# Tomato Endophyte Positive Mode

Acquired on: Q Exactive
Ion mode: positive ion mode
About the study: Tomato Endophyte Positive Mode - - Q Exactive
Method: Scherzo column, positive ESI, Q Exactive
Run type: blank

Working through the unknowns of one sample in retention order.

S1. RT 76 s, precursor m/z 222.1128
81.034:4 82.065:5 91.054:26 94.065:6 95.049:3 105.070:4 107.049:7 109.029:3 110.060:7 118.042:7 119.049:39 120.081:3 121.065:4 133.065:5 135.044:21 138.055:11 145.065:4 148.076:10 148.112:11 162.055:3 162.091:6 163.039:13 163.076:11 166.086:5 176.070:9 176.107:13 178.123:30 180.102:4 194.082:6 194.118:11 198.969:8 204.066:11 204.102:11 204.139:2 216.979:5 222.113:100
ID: The ion is C12H16NO3+. A better scan would help confirm this. Estimated probability 0.98.
Peak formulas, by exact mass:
222.113 = C12H16NO3+ (precursor)
204.102 = C12H14NO2+ loss of H2O
194.118 = C11H16NO2+ loss of CO
194.082 = C10H12NO3+ loss of C2H4
180.102 = C10H14NO2+ loss of C2H2O
178.123 = C11H16NO+ loss of CO2
176.107 = C11H14NO+ loss of CH2O2
176.070 = C10H10NO2+ loss of C2H6O
166.086 = C9H12NO2+ loss of C3H4O
163.076 = C10H11O2+ loss of C2H5NO
163.039 = C9H7O3+ loss of C3H9N
162.091 = C10H12NO+ loss of C2H4O2
162.055 = C9H8NO2+ loss of C3H8O
148.112 = C10H14N+ loss of C2H2O3
148.076 = C9H10NO+ loss of C3H6O2
145.065 = C10H9O+ loss of C2H7NO2
138.055 = C7H8NO2+ loss of C5H8O
135.044 = C8H7O2+ loss of C4H9NO
133.065 = C9H9O+ loss of C3H7NO2
121.065 = C8H9O+ loss of C4H7NO2
120.081 = C8H10N+ loss of C4H6O3
119.049 = C8H7O+ loss of C4H9NO2
118.042 = C8H6O+•
110.060 = C6H8NO+ loss of C6H8O2
109.029 = C6H5O2+ loss of C6H11NO
107.049 = C7H7O+ loss of C5H9NO2
105.070 = C8H9+ loss of C4H7NO3
95.049 = C6H7O+ loss of C6H9NO2
94.065 = C6H8N+ loss of C6H8O3
91.054 = C7H7+ loss of C5H9NO3
82.065 = C5H8N+ loss of C7H8O3
81.034 = C5H5O+ loss of C7H11NO2

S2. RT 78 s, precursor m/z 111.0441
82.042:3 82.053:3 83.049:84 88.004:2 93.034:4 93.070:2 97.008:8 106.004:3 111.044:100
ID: Likely formula C6H6O2 ([M+H]+, ion C6H7O2+). Estimated probability 0.82.
Candidates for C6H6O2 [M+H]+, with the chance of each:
Hydroquinone, Oc1ccc(O)cc1 (0.09)
Resorcinol, Oc1cccc(O)c1 (0.06)
Catechol, Oc1ccccc1O (0.06)
5-Methylfurfural, Cc1ccc(C=O)o1 (0.04)
not listed (0.75)
Peak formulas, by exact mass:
111.044 = C6H7O2+ (precursor)
93.034 = C6H5O+ loss of H2O
83.049 = C5H7O+ loss of CO

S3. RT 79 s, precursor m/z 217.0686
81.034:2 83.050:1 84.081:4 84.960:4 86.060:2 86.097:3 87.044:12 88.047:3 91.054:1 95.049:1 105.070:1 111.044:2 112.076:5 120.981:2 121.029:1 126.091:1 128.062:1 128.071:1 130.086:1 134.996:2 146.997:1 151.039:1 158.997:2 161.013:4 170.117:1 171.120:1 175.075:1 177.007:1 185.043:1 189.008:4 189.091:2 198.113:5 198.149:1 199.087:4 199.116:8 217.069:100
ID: Losses from the precursor: CH4O to 185.043. Small ions: 112.076 C6H10NO+, 105.070 C8H9+, 91.054 C7H7+, 87.044 C4H7O2+, 86.060 C4H8NO+, 81.034 C5H5O+. No formula scored well. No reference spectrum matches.

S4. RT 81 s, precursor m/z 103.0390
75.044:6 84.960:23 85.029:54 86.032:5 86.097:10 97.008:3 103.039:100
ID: Losses from the precursor: H2O to 85.029, CO to 75.044. Small ions: 85.029 C4H5O2+, 75.044 C3H7O2+. No formula scored well. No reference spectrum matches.

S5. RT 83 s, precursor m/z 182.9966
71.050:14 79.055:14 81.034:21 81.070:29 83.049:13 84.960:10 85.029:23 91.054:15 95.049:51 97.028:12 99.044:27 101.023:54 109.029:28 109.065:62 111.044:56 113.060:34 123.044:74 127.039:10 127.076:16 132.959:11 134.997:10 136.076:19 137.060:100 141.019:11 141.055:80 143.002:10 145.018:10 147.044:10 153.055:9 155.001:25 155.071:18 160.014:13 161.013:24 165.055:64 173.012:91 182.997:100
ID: Losses from the precursor: CO to 155.001. Small ions: 101.023 C4H5O3+, 85.029 C4H5O2+. No formula scored well. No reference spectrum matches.

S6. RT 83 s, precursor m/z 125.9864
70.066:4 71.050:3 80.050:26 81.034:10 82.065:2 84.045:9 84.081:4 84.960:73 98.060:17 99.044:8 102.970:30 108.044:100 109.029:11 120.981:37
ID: Likely calcium adduct ion: CaC3H4NO2+. Estimated probability 0.65.

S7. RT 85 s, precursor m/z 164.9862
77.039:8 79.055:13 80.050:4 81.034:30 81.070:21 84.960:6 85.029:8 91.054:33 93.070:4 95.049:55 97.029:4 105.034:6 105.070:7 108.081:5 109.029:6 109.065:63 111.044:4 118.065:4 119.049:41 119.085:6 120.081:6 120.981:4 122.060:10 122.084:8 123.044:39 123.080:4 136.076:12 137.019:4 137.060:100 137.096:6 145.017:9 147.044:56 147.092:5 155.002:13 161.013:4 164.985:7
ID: Small ions: 85.029 C4H5O2+. No formula scored well. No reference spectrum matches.

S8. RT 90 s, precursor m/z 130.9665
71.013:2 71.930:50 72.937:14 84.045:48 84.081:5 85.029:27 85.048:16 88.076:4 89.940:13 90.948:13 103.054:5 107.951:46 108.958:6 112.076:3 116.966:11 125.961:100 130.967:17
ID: Reads as inorganic or metal-containing ion. Estimated probability 0.80.

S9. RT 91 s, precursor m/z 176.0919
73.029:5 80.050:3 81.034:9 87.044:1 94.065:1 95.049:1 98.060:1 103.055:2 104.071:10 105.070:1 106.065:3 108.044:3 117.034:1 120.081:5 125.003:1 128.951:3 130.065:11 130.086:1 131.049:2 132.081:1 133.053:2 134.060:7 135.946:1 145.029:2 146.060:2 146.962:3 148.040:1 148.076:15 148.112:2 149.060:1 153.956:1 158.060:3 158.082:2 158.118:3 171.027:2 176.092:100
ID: The ion is C7H14NO4+.

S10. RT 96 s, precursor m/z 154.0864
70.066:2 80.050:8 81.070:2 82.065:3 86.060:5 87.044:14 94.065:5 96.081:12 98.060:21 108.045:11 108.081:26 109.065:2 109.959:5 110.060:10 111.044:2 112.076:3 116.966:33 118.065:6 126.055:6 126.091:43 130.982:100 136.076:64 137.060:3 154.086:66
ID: The ion is C8H12NO2+. Estimated probability 0.99.
Candidates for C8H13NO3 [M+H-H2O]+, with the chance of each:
4-oxo-4-pyrrolidin-2-ylbutanoic acid, O=C(O)CCC(=O)C1CCCN1 (0.10)
not listed (0.90)
Peak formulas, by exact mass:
154.086 = C8H12NO2+ (precursor)
136.076 = C8H10NO+ loss of H2O
126.091 = C7H12NO+ loss of CO
126.055 = C6H8NO2+ loss of C2H4
118.065 = C8H8N+ loss of 2 H2O
110.060 = C6H8NO+ loss of C2H4O
108.081 = C7H10N+ loss of CH2O2
108.045 = C6H6NO+ loss of C2H6O
98.060 = C5H8NO+ loss of C3H4O
96.081 = C6H10N+ loss of C2H2O2
94.065 = C6H8N+ loss of C2H4O2
87.044 = C4H7O2+ loss of C4H5N
86.060 = C4H8NO+ loss of C4H4O
80.050 = C5H6N+ loss of C3H6O2

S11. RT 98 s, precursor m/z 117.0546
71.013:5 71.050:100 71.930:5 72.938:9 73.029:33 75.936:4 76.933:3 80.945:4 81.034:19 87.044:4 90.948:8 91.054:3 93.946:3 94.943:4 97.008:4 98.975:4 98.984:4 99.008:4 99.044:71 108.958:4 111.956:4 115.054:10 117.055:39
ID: Likely formula C5H8O3 ([M+H]+, ion C5H9O3+). Estimated probability 0.73.
Peak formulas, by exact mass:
117.055 = C5H9O3+ (precursor)
99.044 = C5H7O2+ loss of H2O
81.034 = C5H5O+ loss of 2 H2O
73.029 = C3H5O2+ loss of C2H4O
71.050 = C4H7O+ loss of CH2O2
71.013 = C3H3O2+ loss of C2H6O

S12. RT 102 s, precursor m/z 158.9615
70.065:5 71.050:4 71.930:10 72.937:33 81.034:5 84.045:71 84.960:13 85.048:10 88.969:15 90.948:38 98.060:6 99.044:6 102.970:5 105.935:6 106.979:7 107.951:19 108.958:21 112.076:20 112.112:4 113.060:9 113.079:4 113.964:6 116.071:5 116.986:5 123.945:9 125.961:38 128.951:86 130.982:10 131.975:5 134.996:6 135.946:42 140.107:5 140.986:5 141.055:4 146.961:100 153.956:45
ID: Reads as inorganic or metal-containing ion. Estimated probability 0.80.

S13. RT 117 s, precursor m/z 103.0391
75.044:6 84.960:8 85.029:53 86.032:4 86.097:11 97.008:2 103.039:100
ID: Losses from the precursor: H2O to 85.029, CO to 75.044. Small ions: 85.029 C4H5O2+, 75.044 C3H7O2+. No formula scored well. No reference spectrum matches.

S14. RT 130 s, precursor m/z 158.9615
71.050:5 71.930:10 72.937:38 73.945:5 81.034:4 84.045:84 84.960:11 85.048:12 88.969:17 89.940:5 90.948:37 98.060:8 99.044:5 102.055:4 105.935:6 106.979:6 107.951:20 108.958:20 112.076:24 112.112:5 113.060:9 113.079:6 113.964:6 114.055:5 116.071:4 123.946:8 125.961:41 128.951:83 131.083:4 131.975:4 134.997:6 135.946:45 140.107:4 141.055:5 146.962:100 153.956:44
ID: Reads as inorganic or metal-containing ion. Estimated probability 0.80.

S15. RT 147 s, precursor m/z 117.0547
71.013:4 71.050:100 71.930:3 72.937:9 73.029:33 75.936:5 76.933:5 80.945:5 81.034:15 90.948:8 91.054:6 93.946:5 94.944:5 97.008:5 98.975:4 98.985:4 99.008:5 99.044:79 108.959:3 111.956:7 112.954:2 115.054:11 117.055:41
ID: Likely formula C5H8O3 ([M+H]+, ion C5H9O3+). Estimated probability 0.73.
Peak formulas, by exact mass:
117.055 = C5H9O3+ (precursor)
99.044 = C5H7O2+ loss of H2O
81.034 = C5H5O+ loss of 2 H2O
73.029 = C3H5O2+ loss of C2H4O
71.050 = C4H7O+ loss of CH2O2
71.013 = C3H3O2+ loss of C2H6O

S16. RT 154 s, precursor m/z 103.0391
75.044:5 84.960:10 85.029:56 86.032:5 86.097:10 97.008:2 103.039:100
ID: Losses from the precursor: H2O to 85.029. Small ions: 85.029 C4H5O2+, 75.044 C3H7O2+. No formula scored well. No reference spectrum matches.
